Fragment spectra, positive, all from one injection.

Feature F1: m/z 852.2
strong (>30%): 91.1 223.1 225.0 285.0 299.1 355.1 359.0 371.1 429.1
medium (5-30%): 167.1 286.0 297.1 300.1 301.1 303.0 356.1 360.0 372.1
Likely siloxane background ion. Retention 329 s.

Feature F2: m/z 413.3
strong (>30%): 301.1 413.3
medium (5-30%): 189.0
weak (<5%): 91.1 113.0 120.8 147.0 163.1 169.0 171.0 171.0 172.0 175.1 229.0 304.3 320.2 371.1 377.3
Tentative composition C24H38NaO4+. Class: Benzene and substituted derivatives. Retention 316 s.

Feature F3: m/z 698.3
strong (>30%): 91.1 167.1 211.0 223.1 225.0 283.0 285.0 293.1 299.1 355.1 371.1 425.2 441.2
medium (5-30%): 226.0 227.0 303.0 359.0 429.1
Likely siloxane background ion. Retention 346 s.

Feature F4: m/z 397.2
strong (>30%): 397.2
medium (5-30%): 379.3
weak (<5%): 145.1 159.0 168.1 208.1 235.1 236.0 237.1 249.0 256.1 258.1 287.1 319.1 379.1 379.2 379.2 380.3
Tentative composition C25H33O4+. The call may need more than this one scan. Retention 178 s.

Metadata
MS platform: Maxis II HD Bruker q-TOF
Run type: blank
Study: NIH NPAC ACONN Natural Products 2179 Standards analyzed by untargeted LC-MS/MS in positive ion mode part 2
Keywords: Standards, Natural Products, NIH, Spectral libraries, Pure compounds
